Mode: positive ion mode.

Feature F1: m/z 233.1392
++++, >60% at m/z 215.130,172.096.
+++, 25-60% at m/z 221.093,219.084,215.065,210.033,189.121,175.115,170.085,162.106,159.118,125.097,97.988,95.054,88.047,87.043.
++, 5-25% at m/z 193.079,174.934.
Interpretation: Ion formula probably C11H21O5+. The call may need more than this one scan. Some main peaks are unassigned, so the spectrum may be mixed. Retention 3.4 min.

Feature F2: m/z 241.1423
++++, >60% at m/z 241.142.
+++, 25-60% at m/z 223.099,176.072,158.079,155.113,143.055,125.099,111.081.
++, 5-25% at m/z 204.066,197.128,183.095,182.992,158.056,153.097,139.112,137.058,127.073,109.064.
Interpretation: Ion formula probably C13H21O4+. The call may need more than this one scan. Some main peaks are unassigned, so the spectrum may be mixed. Retention 2.5 min.

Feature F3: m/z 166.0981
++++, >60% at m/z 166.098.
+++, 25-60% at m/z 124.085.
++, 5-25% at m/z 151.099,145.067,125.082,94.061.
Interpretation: Ion formula probably C8H12N3O+. This scan alone may not settle the call. Retention 7.7 min.

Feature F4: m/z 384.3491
++++, >60% at m/z 338.345 [C22H44NO+ (CH2O2 lost)].
+++, 25-60% at m/z 339.346.
++, 5-25% at m/z 325.275 [C20H37O3+ (C3H9N lost)],321.318 [C22H41O+ (CH5NO2 lost)],304.303 [C21H38N+ (C2H8O3 lost)],299.206,269.166,205.196 [C15H25+],198.193,165.169,163.149 [C12H19+],149.140,145.106,123.117 [C9H15+],121.101 [C9H13+],114.093,111.077,85.081.
Interpretation: Ion formula probably C23H46NO3+. Confidence 0.89. Retention 7.9 min.

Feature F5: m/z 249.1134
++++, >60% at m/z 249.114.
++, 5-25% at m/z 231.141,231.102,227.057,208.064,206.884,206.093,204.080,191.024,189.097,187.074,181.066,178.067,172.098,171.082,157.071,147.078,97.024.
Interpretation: Ion formula probably C14H17O4+. Retention 2.9 min.

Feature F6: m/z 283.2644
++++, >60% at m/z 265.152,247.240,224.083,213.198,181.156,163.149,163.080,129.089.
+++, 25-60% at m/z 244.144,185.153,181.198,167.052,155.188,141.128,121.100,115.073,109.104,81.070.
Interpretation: Composition C18H35O2+; not identified further. Some main peaks are unassigned, so the spectrum may be mixed. Retention 6.6 min.

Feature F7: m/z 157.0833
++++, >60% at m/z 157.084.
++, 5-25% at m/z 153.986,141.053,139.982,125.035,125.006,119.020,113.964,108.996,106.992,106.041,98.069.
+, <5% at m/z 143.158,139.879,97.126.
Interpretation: Ion formula probably C6H14NaO3+. Another ion of the same compound would help confirm this. Retention 1.1 min.

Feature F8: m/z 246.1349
++++, >60% at m/z 186.114 [C9H16NO3+ (C2H4O2 lost)],172.097 [C8H14NO3+ (C3H6O2 lost)].
+++, 25-60% at m/z 130.087 [C6H12NO2+],101.059 [C5H9O2+].
++, 5-25% at m/z 231.110,213.148,210.169,194.119,173.104,169.075,165.092 [C10H13O2+ (CH7NO3 lost)],136.108,133.109,123.082 [C8H11O+],110.107,99.044 [C5H7O2+],87.048,86.024 [C3H4NO2+].
Interpretation: Likely formula C11H19NO5 ([M+H]+, ion C11H20NO5+). This scan alone may not settle the call. Confidence 0.76. Retention 2.9 min.

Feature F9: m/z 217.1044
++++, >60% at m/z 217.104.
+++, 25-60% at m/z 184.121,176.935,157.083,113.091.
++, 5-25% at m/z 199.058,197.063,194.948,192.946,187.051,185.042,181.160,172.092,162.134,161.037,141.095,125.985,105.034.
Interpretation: Mass differences fit C2H4O2 to 157.083. Retention 1.2 min.

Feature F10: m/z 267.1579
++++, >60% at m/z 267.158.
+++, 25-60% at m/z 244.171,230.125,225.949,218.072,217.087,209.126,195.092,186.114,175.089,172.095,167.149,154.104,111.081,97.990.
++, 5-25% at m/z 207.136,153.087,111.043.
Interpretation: Mass differences fit C2H4O2 to 207.136. Retention 4.6 min.

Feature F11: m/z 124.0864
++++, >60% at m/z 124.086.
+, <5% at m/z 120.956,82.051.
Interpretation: Ion formula probably C6H10N3+. This scan alone may not settle the call. Retention 5.2 min.

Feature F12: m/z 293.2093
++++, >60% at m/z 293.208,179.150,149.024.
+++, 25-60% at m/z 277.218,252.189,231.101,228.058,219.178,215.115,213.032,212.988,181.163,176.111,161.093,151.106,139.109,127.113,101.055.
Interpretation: Ion formula probably C16H30NaO3+. Another ion of the same compound would help confirm this. Some main peaks are unassigned, so the spectrum may be mixed. Retention 6.2 min.

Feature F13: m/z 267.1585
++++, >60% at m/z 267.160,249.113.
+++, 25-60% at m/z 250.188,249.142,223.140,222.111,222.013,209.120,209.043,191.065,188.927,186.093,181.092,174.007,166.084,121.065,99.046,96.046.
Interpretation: Ion formula probably C15H23O4+. The call may need more than this one scan. Some main peaks are unassigned, so the spectrum may be mixed. Retention 2.5 min.

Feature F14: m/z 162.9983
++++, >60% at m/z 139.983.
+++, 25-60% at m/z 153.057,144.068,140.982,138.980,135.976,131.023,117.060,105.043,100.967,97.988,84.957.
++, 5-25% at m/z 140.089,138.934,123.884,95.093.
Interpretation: Reads as inorganic or metal-containing ion. This scan alone may not settle the call. Confidence 0.70. Retention 0.9 min.

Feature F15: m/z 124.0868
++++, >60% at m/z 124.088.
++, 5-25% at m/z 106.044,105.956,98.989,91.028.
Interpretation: Ion formula probably C6H10N3+. This scan alone may not settle the call. Retention 5.3 min.

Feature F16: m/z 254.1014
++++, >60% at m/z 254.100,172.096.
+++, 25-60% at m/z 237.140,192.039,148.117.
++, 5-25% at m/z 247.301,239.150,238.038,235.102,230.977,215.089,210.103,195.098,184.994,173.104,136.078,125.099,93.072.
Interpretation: Ion formula probably C10H17NNaO5+. Another ion of the same compound would help confirm this. Some main peaks are unassigned, so the spectrum may be mixed. Retention 2.2 min.

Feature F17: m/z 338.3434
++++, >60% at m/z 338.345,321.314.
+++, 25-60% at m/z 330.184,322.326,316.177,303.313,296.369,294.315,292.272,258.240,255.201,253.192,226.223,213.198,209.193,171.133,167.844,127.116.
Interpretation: Ion formula probably C22H44NO+. Some main peaks are unassigned, so the spectrum may be mixed. Retention 8.0 min.

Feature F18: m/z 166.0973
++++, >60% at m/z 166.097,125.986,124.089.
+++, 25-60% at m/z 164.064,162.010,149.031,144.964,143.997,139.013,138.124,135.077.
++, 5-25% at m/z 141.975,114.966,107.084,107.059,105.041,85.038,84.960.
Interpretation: Ion formula probably C8H12N3O+. This scan alone may not settle the call. Some main peaks are unassigned, so the spectrum may be mixed. Retention 4.8 min.

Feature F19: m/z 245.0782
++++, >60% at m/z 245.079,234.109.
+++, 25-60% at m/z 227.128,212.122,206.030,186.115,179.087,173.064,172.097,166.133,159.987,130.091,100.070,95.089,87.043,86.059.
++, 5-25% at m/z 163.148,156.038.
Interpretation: Ion formula probably C12H14NaO4+. Another ion of the same compound would help confirm this. Some main peaks are unassigned, so the spectrum may be mixed. Retention 4.9 min.

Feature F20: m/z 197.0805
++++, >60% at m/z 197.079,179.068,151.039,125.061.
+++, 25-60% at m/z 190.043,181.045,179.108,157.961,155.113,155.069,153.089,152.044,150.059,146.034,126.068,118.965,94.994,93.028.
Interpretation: Mass differences fit C2H2O to 155.069, C2H6O to 151.039. Fragments with one fitting formula: 125.061 C7H9O2+. Retention 2.3 min.

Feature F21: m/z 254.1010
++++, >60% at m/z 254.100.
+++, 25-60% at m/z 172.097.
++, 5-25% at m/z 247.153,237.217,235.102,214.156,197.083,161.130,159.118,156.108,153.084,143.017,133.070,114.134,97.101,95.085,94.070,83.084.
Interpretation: Fragments with one fitting formula: 97.101 C7H13+. Retention 6.4 min.

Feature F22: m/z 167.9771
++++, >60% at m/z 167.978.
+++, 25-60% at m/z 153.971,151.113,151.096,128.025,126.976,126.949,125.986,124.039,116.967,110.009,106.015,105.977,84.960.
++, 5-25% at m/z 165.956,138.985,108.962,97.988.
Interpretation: Not annotated. Retention 0.9 min.

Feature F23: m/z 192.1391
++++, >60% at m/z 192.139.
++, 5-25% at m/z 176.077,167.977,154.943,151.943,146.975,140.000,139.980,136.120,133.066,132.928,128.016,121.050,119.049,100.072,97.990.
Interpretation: Ion formula probably C12H18NO+. Retention 5.5 min.

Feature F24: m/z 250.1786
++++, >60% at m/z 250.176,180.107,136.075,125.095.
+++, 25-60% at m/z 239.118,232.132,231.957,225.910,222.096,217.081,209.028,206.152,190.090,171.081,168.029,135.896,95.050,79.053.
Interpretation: Ion formula probably C13H25NNaO2+. Another ion of the same compound would help confirm this. Some main peaks are unassigned, so the spectrum may be mixed. Retention 4.6 min.

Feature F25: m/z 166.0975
++++, >60% at m/z 166.098 [C8H12N3O+ precursor],124.087 [C6H10N3+ (C2H2O lost)].
+++, 25-60% at m/z 125.090.
++, 5-25% at m/z 151.088,151.015,148.084,84.961,80.947.
Interpretation: Likely formula C8H11N3O ([M+H]+, ion C8H12N3O+). This scan alone may not settle the call. Confidence 0.83. Retention 8.2 min.
Chance of each structure for C8H11N3O [M+H]+: CC(=O)Nc1cnc(C)nc1C (in silico), p=6%; N-(2,5-dimethylpyrimidin-4-yl)acetamide, CC(=O)Nc1nc(C)ncc1C (in silico), p=5%; N-(4,6-dimethylpyrimidin-2-yl)acetamide, CC(=O)Nc1nc(C)cc(C)n1, p=5%; 1-(4,6-dimethyl-1,3,5-triazin-2-yl)propan-2-one, CC(=O)Cc1nc(C)nc(C)n1, p=5%; none of these, p=79%

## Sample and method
Source: Homo sapiens
Mass spectrometer: maXis
Preparation in this study: Skin swabs extracted; C18 reversed-phase LC-MS/MS, positive mode, maXis qTOF.
Method: C18 reversed-phase, positive mode, maXis
Material: skin swab
Data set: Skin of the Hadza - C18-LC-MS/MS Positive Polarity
Keywords: food, honey, plants, environment
